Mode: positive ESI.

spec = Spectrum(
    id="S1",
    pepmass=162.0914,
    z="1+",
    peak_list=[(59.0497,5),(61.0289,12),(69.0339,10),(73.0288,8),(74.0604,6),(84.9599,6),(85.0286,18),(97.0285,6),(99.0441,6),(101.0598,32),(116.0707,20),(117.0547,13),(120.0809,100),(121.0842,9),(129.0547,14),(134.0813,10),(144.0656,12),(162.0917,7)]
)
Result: Likely formula C10H11NO ([M+H]+, ion C10H12NO+). Some main peaks are unassigned, so the spectrum may be mixed. tR 80 s.

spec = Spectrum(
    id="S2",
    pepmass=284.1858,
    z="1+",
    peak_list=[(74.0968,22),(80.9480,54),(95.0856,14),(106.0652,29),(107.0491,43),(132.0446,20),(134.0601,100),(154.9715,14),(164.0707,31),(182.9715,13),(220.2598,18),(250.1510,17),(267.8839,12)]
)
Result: Tentative composition C15H26NO4+. tR 219 s.
Peak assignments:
134.0601 C8H8NO+ (C7H18O3 lost)
132.0446 C8H6NO+ (C7H20O3 lost)
107.0491 C7H7O+ (C8H19NO3 lost)
106.0652 C7H8N+ (C8H18O4 lost)
95.0856 C7H11+ (C8H15NO4 lost)
74.0968 C4H12N+

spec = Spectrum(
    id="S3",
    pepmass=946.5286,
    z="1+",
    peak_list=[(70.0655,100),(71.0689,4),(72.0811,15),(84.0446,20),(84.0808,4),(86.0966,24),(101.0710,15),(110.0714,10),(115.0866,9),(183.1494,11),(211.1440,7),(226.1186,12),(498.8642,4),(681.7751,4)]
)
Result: Small ions: 115.0866 C5H11N2O+, 110.0714 C5H8N3+, 101.0710 C4H9N2O+, 86.0966 C5H12N+, 84.0446 C4H6NO+, 72.0811 C4H10N+, 70.0655 C4H8N+. tR 227 s.

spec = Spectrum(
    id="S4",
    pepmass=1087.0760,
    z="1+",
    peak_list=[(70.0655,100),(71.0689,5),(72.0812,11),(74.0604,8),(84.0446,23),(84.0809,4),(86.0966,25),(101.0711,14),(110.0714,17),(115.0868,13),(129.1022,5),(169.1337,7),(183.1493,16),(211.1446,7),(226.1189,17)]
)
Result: Small ions: 169.1337 C9H17N2O+, 129.1022 C6H13N2O+, 115.0868 C5H11N2O+, 110.0714 C5H8N3+, 101.0711 C4H9N2O+, 86.0966 C5H12N+, 84.0446 C4H6NO+, 74.0604 C3H8NO+, 72.0812 C4H10N+, 70.0655 C4H8N+. tR 233 s.

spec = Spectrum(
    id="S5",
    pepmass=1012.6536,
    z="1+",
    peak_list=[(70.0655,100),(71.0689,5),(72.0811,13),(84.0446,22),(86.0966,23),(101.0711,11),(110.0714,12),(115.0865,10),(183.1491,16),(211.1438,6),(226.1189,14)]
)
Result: Small ions: 115.0865 C5H11N2O+, 110.0714 C5H8N3+, 101.0711 C4H9N2O+, 86.0966 C5H12N+, 84.0446 C4H6NO+, 72.0811 C4H10N+, 70.0655 C4H8N+. tR 240 s.

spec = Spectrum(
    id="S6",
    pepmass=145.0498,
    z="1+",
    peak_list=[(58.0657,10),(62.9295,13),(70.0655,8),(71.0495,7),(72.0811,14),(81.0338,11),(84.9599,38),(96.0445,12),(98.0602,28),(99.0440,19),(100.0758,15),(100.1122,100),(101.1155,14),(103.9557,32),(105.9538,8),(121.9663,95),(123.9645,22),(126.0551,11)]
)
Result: Composition C6H9O4+; not identified further. Some main peaks are unassigned, so the spectrum may be mixed. tR 243 s.

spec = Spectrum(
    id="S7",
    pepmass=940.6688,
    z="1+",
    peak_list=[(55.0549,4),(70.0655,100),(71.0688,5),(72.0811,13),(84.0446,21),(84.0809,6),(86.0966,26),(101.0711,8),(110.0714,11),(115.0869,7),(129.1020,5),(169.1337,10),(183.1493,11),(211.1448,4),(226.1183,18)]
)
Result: Small ions: 169.1337 C9H17N2O+, 115.0869 C5H11N2O+, 110.0714 C5H8N3+, 101.0711 C4H9N2O+, 86.0966 C5H12N+, 84.0809 C5H10N+, 84.0446 C4H6NO+, 72.0811 C4H10N+, 70.0655 C4H8N+. tR 244 s.

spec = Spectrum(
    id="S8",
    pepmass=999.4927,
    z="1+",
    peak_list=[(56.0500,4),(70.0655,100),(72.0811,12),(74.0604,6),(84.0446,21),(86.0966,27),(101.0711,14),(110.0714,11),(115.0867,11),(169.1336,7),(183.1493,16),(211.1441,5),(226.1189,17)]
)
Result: Small ions: 169.1336 C9H17N2O+, 115.0867 C5H11N2O+, 110.0714 C5H8N3+, 101.0711 C4H9N2O+, 86.0966 C5H12N+, 84.0446 C4H6NO+, 74.0604 C3H8NO+, 72.0811 C4H10N+, 70.0655 C4H8N+. tR 246 s.

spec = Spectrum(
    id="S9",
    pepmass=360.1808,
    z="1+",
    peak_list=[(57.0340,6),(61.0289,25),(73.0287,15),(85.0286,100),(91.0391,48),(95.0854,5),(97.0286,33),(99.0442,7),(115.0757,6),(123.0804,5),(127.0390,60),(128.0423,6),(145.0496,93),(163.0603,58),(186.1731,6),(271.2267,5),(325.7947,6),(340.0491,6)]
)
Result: Tentative composition C20H26NO5+. A better scan would help confirm this. tR 292 s.
Peak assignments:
163.0603 C6H11O5+ (C14H15N lost)
145.0496 C6H9O4+
127.0390 C6H7O3+
123.0804 C8H11O+
115.0757 C6H11O2+
99.0442 C5H7O2+
97.0286 C5H5O2+
95.0854 C7H11+
91.0391 C3H7O3+
85.0286 C4H5O2+
73.0287 C3H5O2+
61.0289 C2H5O2+
57.0340 C3H5O+

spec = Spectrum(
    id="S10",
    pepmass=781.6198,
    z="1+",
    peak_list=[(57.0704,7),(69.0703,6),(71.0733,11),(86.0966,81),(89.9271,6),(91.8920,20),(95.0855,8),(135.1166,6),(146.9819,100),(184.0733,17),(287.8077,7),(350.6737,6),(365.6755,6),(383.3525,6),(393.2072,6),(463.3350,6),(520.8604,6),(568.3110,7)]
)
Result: Small ions: 135.1166 C10H15+, 95.0855 C7H11+, 86.0966 C5H12N+, 69.0703 C5H9+, 57.0704 C4H9+. tR 337 s.

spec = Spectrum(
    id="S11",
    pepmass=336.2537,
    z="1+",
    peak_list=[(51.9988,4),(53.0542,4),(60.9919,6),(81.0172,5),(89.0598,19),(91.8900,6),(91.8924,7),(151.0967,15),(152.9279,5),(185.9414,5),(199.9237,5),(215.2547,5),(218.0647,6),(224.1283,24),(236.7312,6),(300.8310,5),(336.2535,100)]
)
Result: Tentative composition C20H34NO3+. tR 382 s.

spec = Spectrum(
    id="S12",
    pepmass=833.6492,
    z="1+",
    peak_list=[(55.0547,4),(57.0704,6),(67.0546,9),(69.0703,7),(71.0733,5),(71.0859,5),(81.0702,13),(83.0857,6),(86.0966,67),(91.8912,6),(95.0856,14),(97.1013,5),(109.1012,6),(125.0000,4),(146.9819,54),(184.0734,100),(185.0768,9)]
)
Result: Tentative composition C47H91N2NaO6P+. tR 406 s.
Peak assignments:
146.9819 C2H5NaO4P+
109.1012 C8H13+
97.1013 C7H13+
95.0856 C7H11+
86.0966 C5H12N+
83.0857 C6H11+
81.0702 C6H9+
71.0859 C5H11+
69.0703 C5H9+
67.0546 C5H7+
57.0704 C4H9+
55.0547 C4H7+

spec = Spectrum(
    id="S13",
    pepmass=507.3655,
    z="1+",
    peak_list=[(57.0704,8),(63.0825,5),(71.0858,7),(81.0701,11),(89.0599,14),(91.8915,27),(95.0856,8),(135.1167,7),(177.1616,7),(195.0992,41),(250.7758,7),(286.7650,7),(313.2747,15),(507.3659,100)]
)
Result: Tentative composition C28H52NaO6+. tR 433 s.
Peak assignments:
507.3659 C28H52NaO6+ (precursor)
313.2747 C19H37O3+ (C9H15NaO3 lost)
195.0992 C9H16NaO3+
135.1167 C10H15+
95.0856 C7H11+
81.0701 C6H9+
71.0858 C5H11+
57.0704 C4H9+

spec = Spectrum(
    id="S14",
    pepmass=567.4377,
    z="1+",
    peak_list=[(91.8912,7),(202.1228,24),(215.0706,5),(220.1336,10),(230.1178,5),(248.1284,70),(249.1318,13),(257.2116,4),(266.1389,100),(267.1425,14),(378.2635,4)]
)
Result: Tentative composition C32H59N2O6+. A better scan would help confirm this. tR 441 s.
Peak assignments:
378.2635 C22H36NO4+ (C10H23NO2 lost)
266.1389 C14H20NO4+
257.2116 C15H29O3+
248.1284 C14H18NO3+
230.1178 C14H16NO2+
220.1336 C13H18NO2+
215.0706 C13H11O3+
202.1228 C13H16NO+

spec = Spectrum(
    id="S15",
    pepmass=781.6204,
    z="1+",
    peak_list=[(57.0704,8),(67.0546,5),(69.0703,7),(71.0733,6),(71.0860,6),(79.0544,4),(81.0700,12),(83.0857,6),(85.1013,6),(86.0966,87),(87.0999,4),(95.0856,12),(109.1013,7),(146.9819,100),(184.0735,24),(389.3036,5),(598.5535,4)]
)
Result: Small ions: 109.1013 C8H13+, 95.0856 C7H11+, 86.0966 C5H12N+, 85.1013 C6H13+, 83.0857 C6H11+, 81.0700 C6H9+, 71.0860 C5H11+, 69.0703 C5H9+, 67.0546 C5H7+. tR 490 s.

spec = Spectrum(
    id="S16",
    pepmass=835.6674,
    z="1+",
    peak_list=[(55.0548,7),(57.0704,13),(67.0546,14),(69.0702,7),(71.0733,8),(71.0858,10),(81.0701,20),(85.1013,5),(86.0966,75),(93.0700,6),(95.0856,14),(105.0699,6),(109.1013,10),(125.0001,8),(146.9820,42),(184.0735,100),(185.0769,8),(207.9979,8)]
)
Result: Small ions: 109.1013 C8H13+, 105.0699 C8H9+, 95.0856 C7H11+, 93.0700 C7H9+, 86.0966 C5H12N+, 85.1013 C6H13+, 81.0701 C6H9+, 71.0858 C5H11+, 69.0702 C5H9+, 67.0546 C5H7+. tR 490 s.

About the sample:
Sample origin: Homo sapiens
Acquired on: Q Exactive
Material: human milk
MassIVE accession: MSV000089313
